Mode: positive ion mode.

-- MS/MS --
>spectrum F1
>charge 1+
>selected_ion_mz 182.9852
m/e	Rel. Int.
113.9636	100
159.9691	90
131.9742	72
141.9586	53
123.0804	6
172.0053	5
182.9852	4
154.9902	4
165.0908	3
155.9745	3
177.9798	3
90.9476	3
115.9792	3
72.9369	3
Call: Likely inorganic or metal-containing ion. Elutes at 0.4 min.

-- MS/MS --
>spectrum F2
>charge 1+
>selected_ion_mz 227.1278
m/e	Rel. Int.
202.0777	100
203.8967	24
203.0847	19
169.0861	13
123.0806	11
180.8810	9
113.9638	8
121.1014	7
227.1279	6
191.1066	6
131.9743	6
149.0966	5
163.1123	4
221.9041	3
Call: Ion C12H19O4+, likely [M+H]+ of C12H18O4; structure open. Some main peaks are unassigned, so the spectrum may be mixed. Elutes at 0.4 min.

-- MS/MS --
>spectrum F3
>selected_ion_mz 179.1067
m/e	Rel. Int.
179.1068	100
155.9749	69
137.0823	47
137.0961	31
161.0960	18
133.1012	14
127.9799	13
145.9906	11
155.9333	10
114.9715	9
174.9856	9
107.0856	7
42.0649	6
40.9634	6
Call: Ion formula C11H15O2+; adduct and structure open. Elutes at 0.4 min.

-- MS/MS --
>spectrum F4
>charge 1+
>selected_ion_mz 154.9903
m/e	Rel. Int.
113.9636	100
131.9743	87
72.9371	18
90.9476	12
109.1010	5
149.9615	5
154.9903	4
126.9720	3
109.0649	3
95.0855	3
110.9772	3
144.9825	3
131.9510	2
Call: Likely inorganic or metal-containing ion. Elutes at 0.4 min.

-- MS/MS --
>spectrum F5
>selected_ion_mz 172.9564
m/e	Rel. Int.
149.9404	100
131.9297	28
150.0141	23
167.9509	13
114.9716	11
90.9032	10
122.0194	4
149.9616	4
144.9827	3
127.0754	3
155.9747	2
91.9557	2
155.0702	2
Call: Likely inorganic or metal-containing ion. Elutes at 0.4 min.

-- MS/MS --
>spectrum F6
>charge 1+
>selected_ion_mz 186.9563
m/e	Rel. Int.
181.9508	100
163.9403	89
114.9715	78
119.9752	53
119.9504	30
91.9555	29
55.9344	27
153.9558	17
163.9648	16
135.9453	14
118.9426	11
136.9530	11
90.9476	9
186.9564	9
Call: Likely inorganic or metal-containing ion. Elutes at 0.4 min.

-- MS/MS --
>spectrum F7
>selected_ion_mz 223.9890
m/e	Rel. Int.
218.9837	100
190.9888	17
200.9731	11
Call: Likely metal adduct ion. Elutes at 0.5 min.

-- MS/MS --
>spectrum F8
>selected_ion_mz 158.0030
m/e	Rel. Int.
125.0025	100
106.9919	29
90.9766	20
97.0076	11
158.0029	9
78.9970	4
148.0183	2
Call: Likely inorganic or metal-containing ion. A better scan would help confirm this. Elutes at 0.5 min.

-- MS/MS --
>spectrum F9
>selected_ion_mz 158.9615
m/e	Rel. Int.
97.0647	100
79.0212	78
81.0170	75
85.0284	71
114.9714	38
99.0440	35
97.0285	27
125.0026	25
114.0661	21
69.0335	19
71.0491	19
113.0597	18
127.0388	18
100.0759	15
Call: Probably not a sample metabolite as such: iron adduct ion, FeC3H5NO3+. A better scan would help confirm this. Elutes at 0.6 min.

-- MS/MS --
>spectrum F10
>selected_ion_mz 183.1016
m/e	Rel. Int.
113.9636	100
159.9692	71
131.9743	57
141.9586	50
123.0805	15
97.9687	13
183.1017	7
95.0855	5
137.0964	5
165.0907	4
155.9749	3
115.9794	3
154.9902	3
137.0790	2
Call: Ion formula C10H15O3+; adduct and structure open. A better scan would help confirm this. Some main peaks are unassigned, so the spectrum may be mixed. Elutes at 0.7 min.

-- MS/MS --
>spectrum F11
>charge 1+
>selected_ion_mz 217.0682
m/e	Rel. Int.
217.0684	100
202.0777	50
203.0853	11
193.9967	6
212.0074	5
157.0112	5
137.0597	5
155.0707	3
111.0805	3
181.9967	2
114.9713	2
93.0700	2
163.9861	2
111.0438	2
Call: Tentative composition C7H14NaO6+. This spectrum alone may not be enough to confirm it. Elutes at 0.7 min.

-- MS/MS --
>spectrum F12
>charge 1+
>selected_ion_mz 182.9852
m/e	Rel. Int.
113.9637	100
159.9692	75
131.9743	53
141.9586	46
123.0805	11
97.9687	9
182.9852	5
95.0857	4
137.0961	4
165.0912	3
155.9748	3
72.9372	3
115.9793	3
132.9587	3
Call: Likely inorganic or metal-containing ion. Elutes at 0.7 min.

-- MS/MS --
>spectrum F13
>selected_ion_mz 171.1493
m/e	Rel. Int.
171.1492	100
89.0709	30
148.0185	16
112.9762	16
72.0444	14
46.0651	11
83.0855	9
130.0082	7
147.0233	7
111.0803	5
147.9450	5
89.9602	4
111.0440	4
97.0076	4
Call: Ion C9H19N2O+, likely [M+H]+ of C9H18N2O; structure open. Elutes at 0.7 min.
Fragment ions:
  46.0651 = C2H8N+
  72.0444 = C3H6NO+ (C6H13N lost)
  83.0855 = C6H11+ (C3H8N2O lost)
  89.0709 = C3H9N2O+ (C6H10 lost)
  111.0803 = C7H11O+ (C2H8N2 lost)
  171.1492 = precursor

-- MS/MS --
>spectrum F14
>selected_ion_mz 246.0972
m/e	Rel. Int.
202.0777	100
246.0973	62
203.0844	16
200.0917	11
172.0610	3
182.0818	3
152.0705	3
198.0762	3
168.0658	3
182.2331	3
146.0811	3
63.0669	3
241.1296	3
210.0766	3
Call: Tentative composition C10H16NO6+. Some main peaks are unassigned, so the spectrum may be mixed. Elutes at 0.7 min.

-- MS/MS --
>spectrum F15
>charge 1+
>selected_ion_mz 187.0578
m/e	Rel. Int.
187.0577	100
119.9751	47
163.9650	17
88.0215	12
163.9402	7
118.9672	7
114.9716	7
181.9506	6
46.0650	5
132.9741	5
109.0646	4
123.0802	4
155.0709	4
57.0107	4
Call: Tentative composition C6H12NaO5+. A better scan would help confirm this. Elutes at 0.7 min.

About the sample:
Listed for the study as a whole: Synechococcus, environmental samples
Acquired on: Orbitrap Exploris 480
Method: Pos mode, MS2, Orbitrap Exploris 480, C18
Material: DOM extract with high algal extract (45 ug)
Study: DOM Interlab Ring Trial LCMS - Lab 26
Tags: LCMS, DOM, Algal, Interlab
